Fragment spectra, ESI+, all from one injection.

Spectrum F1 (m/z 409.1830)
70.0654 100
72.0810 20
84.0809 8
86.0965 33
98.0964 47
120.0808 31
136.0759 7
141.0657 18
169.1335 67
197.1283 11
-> By mass alone: 169.1335 C9H17N2O+, 141.0657 C6H9N2O2+, 136.0759 C8H10NO+, 120.0808 C8H10N+, 98.0964 C6H12N+, 86.0965 C5H12N+, 84.0809 C5H10N+, 72.0810 C4H10N+, 70.0654 C4H8N+. Often a marker: 120.0808 (phenylalanine immonium), 86.0965 (leucine or isoleucine immonium), 70.0654 (proline immonium); isomers are possible. Ranked ion formulas (unconfirmed): C17H25N6O6+ (score 0.17, explains 94%). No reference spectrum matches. Retention 3.1 min.

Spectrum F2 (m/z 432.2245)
70.0654 23 C4H8N+
86.0965 94 C5H12N+
110.0713 17 C5H8N3+
120.0808 22 C8H10N+
155.1179 29 C8H15N2O+
183.1127 29 C9H15N2O2+
188.0704 32 C11H10NO2+
200.1392 100 C9H18N3O2+
205.0971 14 C11H13N2O2+
228.1341 19 C10H18N3O3+
-> C21H30N5O5+; most likely C21H29N5O5 as [M+H]+. No structure assigned. Confidence 0.95. Retention 3.1 min.
Ranked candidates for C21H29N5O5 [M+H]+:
- CCC(C)C(NC(=O)C(N)CC(N)=O)C(=O)NC(Cc1c[nH]c2ccccc12)C(=O)O, p=0.08
- CC(C)CC(NC(=O)C(N)CC(N)=O)C(=O)NC(Cc1c[nH]c2ccccc12)C(=O)O, p=0.04
- not listed, p=0.88

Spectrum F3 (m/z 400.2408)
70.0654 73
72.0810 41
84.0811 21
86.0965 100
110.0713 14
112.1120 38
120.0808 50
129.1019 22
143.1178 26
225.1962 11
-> By mass alone: 143.1178 C7H15N2O+, 120.0808 C8H10N+, 112.1120 C7H14N+, 110.0713 C5H8N3+, 86.0965 C5H12N+, 84.0811 C5H10N+, 72.0810 C4H10N+, 70.0654 C4H8N+. Often a marker: 120.0808 (phenylalanine immonium), 86.0965 (leucine or isoleucine immonium), 84.0811 (lysine or pipecolate immonium); isomers are possible. No formula scored well. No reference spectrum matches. Retention 3.1 min.

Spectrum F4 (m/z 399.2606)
70.0655 34 C4H8N+
84.0809 24 C5H10N+
86.0965 100 C5H12N+
110.0600 19 C6H8NO+
112.1121 62 C7H14N+
120.0808 18 C8H10N+
127.0866 43 C6H11N2O+
132.1018 24 C6H14NO2+
223.1440 41 C12H19N2O2+
240.1710 30 C12H22N3O2+
-> C19H35N4O5+; most likely C19H34N4O5 as [M+H]+. No structure assigned. A better scan would help confirm this. Confidence 0.86. Retention 3.1 min.

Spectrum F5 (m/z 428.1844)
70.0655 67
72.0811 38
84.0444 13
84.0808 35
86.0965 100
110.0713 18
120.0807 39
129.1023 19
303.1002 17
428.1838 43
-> By mass alone: 129.1023 C6H13N2O+, 120.0807 C8H10N+, 110.0713 C5H8N3+, 86.0965 C5H12N+, 84.0808 C5H10N+, 84.0444 C4H6NO+, 72.0811 C4H10N+, 70.0655 C4H8N+. Often a marker: 120.0807 (phenylalanine immonium), 110.0713 (histidine immonium), 86.0965 (leucine or isoleucine immonium); isomers are possible. Ranked ion formulas (unconfirmed): C19H30N3O6S+ (score 0.42, explains 100%). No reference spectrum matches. Retention 3.1 min.

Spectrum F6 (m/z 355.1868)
70.0654 30 C4H8N+
84.0810 22 C5H10N+
86.0965 39 C5H12N+
98.0600 12 C5H8NO+
110.0714 14
120.0807 25 C8H10N+
126.0915 13 C7H12NO+
136.0756 11 C8H10NO+
196.0966 100 C10H14NO3+
198.0764 11 C9H12NO4+
-> Best ion formula, uncertain: C17H27N2O6+. Another ion of the same compound would help confirm this. Confidence 0.71. Retention 3.2 min.

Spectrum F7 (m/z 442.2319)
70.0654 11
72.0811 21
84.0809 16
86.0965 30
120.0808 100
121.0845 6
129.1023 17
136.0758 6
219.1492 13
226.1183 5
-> By mass alone: 136.0758 C8H10NO+, 129.1023 C6H13N2O+, 120.0808 C8H10N+, 86.0965 C5H12N+, 84.0809 C5H10N+, 72.0811 C4H10N+, 70.0654 C4H8N+. Often a marker: 120.0808 (phenylalanine immonium), 86.0965 (leucine or isoleucine immonium), 84.0809 (lysine or pipecolate immonium); isomers are possible. No formula scored well. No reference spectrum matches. Retention 3.2 min.

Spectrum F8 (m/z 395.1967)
120.0808 6 C8H10N+
124.0757 6 C7H10NO+
212.1071 5 C14H14NO+
226.1227 5 C15H16NO+
271.1204 100 C16H17NO3+•
272.1279 23 C16H18NO3+
395.1967 19 C23H27N2O4+ (precursor)
-> Best ion formula, uncertain: C23H27N2O4+. Confidence 0.81. Retention 3.2 min.

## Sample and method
Source given for the study: environmental samples
Instrument: Q Exactive
This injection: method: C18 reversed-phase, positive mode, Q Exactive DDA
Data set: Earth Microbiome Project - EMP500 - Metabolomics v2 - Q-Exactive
